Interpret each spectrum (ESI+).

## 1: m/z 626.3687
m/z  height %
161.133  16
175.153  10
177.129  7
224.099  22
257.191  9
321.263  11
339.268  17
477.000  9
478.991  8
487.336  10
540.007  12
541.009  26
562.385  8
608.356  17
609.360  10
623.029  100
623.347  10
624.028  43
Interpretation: Precursor loses H2O to 608.356. Formula: undetermined. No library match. Eluted at 381 s.

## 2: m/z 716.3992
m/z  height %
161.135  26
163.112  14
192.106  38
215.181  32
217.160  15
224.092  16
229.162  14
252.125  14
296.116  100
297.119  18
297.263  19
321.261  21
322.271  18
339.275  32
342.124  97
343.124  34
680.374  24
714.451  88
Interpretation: Best ion formula, uncertain: C39H58NO11+. Likely class: Steroids and steroid derivatives. Eluted at 382 s.
Peak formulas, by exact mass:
163.112: C11H15O+
215.181: C16H23+
217.160: C15H21O+
224.092: C11H14NO4+
229.162: C16H21O+
252.125: C13H18NO4+
296.116: C14H18NO6+
321.261: C24H33+
342.124: C15H20NO8+

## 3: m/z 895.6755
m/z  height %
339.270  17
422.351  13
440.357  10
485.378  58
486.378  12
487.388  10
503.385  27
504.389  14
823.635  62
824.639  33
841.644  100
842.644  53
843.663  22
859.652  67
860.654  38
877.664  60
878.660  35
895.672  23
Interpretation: Best ion formula, uncertain: C54H91N2O8+. Eluted at 383 s.
Peak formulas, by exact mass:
422.351: C22H48NO6+
440.357: C29H46NO2+
487.388: C30H51N2O3+
503.385: C30H51N2O4+
823.635: C54H83N2O4+ loss of H8O4
824.639: C51H86NO7+ loss of C3H5NO
841.644: C54H85N2O5+ loss of 3 H2O
859.652: C54H87N2O6+ loss of 2 H2O
860.654: C54H86NO7+ loss of H2O + NH3
877.664: C54H89N2O7+ loss of H2O
878.660: C54H88NO8+ loss of NH3
895.672: precursor
Ranked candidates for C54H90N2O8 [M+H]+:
CC(CCC(=O)NCCCCC(NC(=O)CCC(C)C1CCC2C3CCC4CC(O)CCC4(C)C3CC(O)C12C)C(=O)O)C1CCC2C3CCC4CC(O)CCC4(C)C3CC(O)C12C, p=0.16
not listed, p=0.84

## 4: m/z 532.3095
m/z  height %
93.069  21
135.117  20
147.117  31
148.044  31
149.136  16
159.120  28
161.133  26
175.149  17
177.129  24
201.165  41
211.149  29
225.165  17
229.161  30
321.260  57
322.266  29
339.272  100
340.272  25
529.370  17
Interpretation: Candidate ion formulas, none certain: C30H46NO5S+ (score 0.28, explains 92%). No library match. Eluted at 385 s.

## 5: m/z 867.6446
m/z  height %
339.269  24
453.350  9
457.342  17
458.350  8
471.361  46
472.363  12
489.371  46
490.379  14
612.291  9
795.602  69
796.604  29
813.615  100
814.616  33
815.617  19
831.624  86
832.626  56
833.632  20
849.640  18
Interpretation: Precursor loses H2O to 849.640, 2 H2O to 831.624, 3 H2O to 813.615. Formula: undetermined. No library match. Eluted at 385 s.

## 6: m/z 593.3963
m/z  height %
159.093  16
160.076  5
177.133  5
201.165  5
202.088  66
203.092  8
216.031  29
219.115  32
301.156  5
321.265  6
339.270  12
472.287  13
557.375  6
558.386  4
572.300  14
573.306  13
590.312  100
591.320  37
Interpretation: Ion formula C36H53N2O5+; adduct and structure open. Much of the strong signal is not assigned to this ion. Eluted at 387 s.

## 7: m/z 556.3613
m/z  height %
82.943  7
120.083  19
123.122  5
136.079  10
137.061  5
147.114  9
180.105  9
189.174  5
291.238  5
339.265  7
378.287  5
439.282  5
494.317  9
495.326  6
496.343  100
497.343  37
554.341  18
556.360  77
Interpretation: Best ion formula, uncertain: C31H51NNaO6+. Eluted at 390 s.
Peak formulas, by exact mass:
120.083: C8H10N+
137.061: C8H9O2+
339.265: C22H36NaO+
378.287: C19H40NO6+
496.343: C29H47NNaO4+ loss of C2H4O2
556.360: precursor

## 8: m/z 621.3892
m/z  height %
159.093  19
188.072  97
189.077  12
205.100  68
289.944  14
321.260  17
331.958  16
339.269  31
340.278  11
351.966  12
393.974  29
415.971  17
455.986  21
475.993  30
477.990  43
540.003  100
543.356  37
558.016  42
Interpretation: Best ion formula, uncertain: C37H53N2O6+. Much of the strong signal is not assigned to this ion. Eluted at 392 s.

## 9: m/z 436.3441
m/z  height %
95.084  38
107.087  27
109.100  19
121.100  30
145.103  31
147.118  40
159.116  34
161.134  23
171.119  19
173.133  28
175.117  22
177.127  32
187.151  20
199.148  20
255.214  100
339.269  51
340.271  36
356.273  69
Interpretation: Fragments with one fitting formula: 107.087 C8H11+. Formula: undetermined. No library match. Eluted at 392 s.

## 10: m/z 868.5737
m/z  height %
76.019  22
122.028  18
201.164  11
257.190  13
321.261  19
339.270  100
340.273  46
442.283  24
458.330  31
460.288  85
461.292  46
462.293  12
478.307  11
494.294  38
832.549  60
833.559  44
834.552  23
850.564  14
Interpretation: Precursor loses H2O to 850.564, 2 H2O to 832.549. Formula: undetermined. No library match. Eluted at 410 s.

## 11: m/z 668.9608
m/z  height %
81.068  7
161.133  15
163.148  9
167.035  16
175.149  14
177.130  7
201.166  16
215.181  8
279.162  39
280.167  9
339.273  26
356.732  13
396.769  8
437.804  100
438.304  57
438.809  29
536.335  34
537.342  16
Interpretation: Formula: undetermined. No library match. Eluted at 411 s.

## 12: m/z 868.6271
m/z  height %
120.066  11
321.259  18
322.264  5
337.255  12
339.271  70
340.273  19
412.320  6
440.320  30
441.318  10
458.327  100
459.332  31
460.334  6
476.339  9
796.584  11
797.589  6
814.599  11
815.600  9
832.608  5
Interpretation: Best ion formula, uncertain: C52H86NO9+. Eluted at 418 s.
Peak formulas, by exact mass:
120.066: C4H10NO3+
321.259: C24H33+
337.255: C24H33O+
339.271: C24H35O+
458.327: C28H44NO4+
797.589: C49H81O8+ loss of C3H5NO
814.599: C52H80NO6+ loss of 3 H2O
815.600: C49H83O9+ loss of C3H3N
832.608: C52H82NO7+ loss of 2 H2O
Ranked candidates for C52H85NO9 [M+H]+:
CC(CCC(=O)NCCC(OC(=O)CCC(C)C1CCC2C3C(O)CC4CC(O)CCC4(C)C3CCC12C)C(=O)O)C1CCC2C3C(O)CC4CC(O)CCC4(C)C3CCC12C (in silico), p=0.12
not listed, p=0.88

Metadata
MS platform: maXis
Sample: run type: standard; material: synthetic conjugated bile acid mixture (bile acids CA, CDCA, DCA, HDCA, UDCA, muricholic acids with amino acids); method: maXis Q-ToF LC-MS/MS
Study: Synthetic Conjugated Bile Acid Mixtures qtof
Tags: bile acids, synthesis, standards
